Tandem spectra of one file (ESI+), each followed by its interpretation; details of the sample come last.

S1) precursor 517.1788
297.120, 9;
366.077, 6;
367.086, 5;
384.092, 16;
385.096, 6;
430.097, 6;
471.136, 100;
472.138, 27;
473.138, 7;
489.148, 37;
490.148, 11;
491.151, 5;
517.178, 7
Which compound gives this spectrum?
Precursor loses C2H4 to 489.148, C2H6O to 471.136. Retention 1.9 min.

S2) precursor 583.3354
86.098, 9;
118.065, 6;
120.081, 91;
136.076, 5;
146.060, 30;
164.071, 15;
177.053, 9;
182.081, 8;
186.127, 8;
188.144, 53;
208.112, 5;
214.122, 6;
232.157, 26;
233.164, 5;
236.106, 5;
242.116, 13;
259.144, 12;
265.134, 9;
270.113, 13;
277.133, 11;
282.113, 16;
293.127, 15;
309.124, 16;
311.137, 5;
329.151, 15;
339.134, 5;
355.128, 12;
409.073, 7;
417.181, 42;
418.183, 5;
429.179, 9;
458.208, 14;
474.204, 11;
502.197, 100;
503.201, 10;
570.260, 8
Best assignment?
Small ions: 136.076 C8H10NO+, 120.081 C8H10N+, 118.065 C8H8N+. Possible markers: 120.081 (phenylalanine immonium). Retention 4.2 min.

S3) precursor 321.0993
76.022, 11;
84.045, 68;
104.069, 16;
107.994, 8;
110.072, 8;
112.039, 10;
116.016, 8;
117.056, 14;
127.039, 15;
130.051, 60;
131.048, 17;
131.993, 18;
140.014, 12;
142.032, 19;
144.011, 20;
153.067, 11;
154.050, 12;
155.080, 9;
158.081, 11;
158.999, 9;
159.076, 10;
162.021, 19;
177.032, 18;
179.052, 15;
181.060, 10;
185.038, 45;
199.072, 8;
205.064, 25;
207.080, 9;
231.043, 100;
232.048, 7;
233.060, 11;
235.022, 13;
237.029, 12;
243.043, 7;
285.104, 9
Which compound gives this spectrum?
Small ions: 154.050 C7H8NO3+, 127.039 C6H7O3+, 84.045 C4H6NO+. Possible markers: 84.045 (glutamate or glutamine fragment). Retention 0.6 min.

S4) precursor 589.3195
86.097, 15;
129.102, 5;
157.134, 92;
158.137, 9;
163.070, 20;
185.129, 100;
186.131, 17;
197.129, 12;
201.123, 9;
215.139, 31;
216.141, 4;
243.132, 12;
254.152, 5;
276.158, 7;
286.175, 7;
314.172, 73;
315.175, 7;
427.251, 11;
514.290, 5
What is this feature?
Ranked ion formulas (unconfirmed): C25H45N6O10+, score 0.17. Small ions: 157.134 C8H17N2O+, 86.097 C5H12N+. Possible markers: 86.097 (leucine or isoleucine immonium). Retention 3.3 min.

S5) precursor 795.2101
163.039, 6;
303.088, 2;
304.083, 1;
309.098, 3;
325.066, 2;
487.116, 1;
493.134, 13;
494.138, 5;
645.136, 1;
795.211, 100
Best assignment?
[M+Na]+ of C37H40O18; a weak lead is COc1ccc(C2CC(=O)c3c(O)cc(OC4OC(COC5OC(C)C(O)C(O)C5O)C(O)C(OC(=O)C=Cc5ccc(O)c(O)c5)C4O)cc3O2)cc1O or something close to it. Another ion of the same compound would help confirm this. Estimated probability 0.50. Retention 4.6 min.
Peak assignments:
- 163.039: C9H7O3+
- 303.088: C16H15O6+
- 309.098: C15H17O7+
- 795.211: C37H40NaO18+ (precursor)

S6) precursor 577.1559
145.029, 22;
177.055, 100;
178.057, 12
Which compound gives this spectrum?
Ion formula probably C27H29O14+. Estimated probability 0.63. Retention 4.2 min.
Peak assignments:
- 145.029: C9H5O2+
- 177.055: C10H9O3+

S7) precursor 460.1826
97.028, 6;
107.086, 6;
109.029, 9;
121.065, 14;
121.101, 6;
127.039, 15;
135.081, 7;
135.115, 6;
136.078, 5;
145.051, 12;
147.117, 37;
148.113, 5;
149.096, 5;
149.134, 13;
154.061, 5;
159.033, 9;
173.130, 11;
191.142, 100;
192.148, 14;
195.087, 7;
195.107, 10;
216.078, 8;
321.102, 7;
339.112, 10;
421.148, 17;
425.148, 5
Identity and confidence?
Ion formula probably C20H30NO11+. Another ion of the same compound would help confirm this. Estimated probability 0.57. Retention 4.4 min.
Peak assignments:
- 97.028: C5H5O2+
- 107.086: C8H11+
- 109.029: C6H5O2+
- 121.065: C8H9O+
- 121.101: C9H13+
- 127.039: C6H7O3+
- 135.081: C9H11O+
- 147.117: C11H15+
- 149.096: C10H13O+
- 191.142: C13H19O+
- 195.087: C7H15O6+
- 339.112: C19H17NO5+•

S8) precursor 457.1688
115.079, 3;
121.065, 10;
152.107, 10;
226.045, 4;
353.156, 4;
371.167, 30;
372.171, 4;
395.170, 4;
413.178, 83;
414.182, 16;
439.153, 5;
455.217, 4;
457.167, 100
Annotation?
Small ions: 152.107 C9H14NO+, 121.065 C8H9O+. Retention 3.2 min.

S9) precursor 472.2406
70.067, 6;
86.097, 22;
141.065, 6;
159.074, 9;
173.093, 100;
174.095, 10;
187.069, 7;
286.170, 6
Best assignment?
Small ions: 173.093 C7H13N2O3+, 86.097 C5H12N+. Possible markers: 86.097 (leucine or isoleucine immonium). Retention 2.2 min.

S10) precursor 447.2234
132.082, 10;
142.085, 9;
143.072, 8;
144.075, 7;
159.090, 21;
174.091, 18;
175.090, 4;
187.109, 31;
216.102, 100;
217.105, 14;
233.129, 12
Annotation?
Ion formula probably C21H35O10+. Another ion of the same compound would help confirm this. Some main peaks are unassigned, so the spectrum may be mixed. Retention 4.4 min.

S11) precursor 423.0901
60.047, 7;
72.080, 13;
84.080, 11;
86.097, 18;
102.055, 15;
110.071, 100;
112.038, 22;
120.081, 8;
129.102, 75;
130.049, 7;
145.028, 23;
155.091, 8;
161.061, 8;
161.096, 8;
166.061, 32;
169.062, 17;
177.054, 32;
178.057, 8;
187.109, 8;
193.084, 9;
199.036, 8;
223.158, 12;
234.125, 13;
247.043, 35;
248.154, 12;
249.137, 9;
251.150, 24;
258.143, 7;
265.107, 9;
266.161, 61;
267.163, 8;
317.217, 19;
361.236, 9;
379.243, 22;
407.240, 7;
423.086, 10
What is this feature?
Small ions: 129.102 C6H13N2O+, 120.081 C8H10N+, 110.071 C5H8N3+, 102.055 C4H8NO2+, 86.097 C5H12N+, 72.080 C4H10N+. Possible markers: 110.071 (histidine immonium), 86.097 (leucine or isoleucine immonium). Retention 3.5 min.

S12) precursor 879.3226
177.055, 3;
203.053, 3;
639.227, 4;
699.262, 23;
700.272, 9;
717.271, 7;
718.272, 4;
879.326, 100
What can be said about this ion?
Precursor loses C6H10O5 to 717.271, C6H12O6 to 699.262. Retention 5.0 min.

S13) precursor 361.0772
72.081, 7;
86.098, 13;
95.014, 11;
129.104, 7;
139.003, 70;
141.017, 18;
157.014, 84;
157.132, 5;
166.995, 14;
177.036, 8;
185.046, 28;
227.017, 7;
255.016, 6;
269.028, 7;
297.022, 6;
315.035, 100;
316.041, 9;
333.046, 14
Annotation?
Precursor loses C2H4 to 333.046, C2H6O to 315.035, C6H8O6 to 185.046. Small ions: 157.014 C6H5O5+, 72.081 C4H10N+. Retention 1.4 min.

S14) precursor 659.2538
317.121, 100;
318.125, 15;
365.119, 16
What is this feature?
Ion C28H44NaO16+, likely [M+Na]+ of C28H44O16; structure open. Estimated probability 0.80. Retention 1.8 min.
Peak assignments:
- 317.121: C12H22NaO8+

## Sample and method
Source given for the study: food metagenome
Instrument: maXis
Material: Orange_raw
Method: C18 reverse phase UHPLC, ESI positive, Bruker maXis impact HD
Setting: solid material, frozen
Food category: food_source_plant
Extract: ethanol-water (19:1)
Dataset: GFOP - Food - Beverage - Data set 1
